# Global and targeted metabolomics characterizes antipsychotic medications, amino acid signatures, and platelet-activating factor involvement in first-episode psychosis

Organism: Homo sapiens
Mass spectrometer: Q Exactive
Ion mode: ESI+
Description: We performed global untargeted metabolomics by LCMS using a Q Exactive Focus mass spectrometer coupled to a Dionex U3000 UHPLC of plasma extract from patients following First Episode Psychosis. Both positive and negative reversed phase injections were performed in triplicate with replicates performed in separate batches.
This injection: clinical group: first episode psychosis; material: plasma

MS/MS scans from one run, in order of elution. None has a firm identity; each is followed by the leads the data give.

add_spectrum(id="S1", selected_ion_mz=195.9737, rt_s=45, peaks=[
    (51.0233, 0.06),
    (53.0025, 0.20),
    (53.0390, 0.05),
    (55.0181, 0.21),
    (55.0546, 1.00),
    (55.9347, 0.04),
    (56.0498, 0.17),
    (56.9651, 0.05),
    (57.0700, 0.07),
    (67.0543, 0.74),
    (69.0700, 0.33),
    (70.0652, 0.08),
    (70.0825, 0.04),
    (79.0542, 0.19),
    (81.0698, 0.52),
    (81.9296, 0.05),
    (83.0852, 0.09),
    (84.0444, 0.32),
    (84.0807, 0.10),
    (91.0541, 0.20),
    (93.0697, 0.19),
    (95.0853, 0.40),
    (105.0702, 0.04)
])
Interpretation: Formula: undetermined. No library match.

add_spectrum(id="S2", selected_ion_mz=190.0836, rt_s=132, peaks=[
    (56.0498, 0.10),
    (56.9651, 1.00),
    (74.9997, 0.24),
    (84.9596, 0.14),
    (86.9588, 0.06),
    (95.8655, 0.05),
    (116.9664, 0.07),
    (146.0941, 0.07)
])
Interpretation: Tentative composition C9H13NNaO2+. Another ion of the same compound would help confirm this. Much of the strong signal is not assigned to this ion.

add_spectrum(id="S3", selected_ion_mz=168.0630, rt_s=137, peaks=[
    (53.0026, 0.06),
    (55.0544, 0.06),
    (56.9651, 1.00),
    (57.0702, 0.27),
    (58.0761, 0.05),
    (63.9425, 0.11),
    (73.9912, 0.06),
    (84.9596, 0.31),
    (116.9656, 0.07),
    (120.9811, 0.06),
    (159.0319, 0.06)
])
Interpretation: Tentative composition C6H11NNaO3+. Another ion of the same compound would help confirm this. Much of the strong signal is not assigned to this ion.

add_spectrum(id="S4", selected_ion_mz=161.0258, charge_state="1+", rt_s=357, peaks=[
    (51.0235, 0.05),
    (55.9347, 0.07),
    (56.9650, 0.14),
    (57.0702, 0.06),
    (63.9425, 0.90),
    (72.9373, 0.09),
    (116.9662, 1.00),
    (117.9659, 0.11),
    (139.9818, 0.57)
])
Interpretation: Reads as inorganic or metal-containing ion. Estimated probability 0.65.

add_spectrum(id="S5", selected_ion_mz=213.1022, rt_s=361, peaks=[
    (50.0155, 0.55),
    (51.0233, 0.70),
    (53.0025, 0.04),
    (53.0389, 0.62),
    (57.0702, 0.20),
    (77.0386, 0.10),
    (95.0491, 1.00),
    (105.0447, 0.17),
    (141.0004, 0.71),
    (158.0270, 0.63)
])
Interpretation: Tentative composition C13H13N2O+. Estimated probability 0.51.
Chance of each structure for C13H12N2O [M+H]+: 1,3-Diphenylurea, O=C(Nc1ccccc1)Nc1ccccc1 (23%); something else (77%)
Peak assignments: 50.0155 C4H2+•; 51.0233 C4H3+; 53.0025 C3HO+; 53.0389 C4H5+; 77.0386 C6H5+; 95.0491 C6H7O+; 105.0447 C6H5N2+

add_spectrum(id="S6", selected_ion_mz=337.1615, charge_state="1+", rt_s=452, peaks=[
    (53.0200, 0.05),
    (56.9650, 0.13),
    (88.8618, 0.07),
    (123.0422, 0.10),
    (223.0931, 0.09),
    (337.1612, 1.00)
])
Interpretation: The ion is C16H26NaO6+. This scan alone may not settle the call.

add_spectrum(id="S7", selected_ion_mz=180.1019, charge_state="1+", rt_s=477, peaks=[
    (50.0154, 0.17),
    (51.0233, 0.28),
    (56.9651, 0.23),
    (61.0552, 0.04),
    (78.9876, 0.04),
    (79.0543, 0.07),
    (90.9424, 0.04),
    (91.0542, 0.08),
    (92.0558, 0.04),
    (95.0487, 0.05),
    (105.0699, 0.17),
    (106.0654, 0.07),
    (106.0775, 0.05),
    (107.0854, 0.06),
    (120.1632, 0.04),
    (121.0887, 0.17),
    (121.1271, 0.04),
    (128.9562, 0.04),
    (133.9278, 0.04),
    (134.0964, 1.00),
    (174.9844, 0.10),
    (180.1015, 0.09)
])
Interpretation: Ion C10H14NO2+, likely [M+H]+ of C10H13NO2; structure open. Likely class: Carboxylic acids and derivatives. Estimated probability 0.89.
Peak assignments: 50.0154 C4H2+•; 51.0233 C4H3+; 79.0543 C6H7+; 91.0542 C7H7+; 95.0487 C6H7O+; 105.0699 C8H9+; 106.0654 C7H8N+; 107.0854 C8H11+; 121.0887 C8H11N+•; 134.0964 C9H12N+; 180.1015 C10H14NO2+ precursor

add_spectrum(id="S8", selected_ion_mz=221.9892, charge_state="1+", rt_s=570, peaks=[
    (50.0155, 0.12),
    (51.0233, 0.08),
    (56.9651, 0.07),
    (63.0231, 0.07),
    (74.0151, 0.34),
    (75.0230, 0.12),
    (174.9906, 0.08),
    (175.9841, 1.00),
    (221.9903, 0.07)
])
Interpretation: Tentative composition C8H8Cl2NO2+. The selected precursor is its M+2 isotope peak.
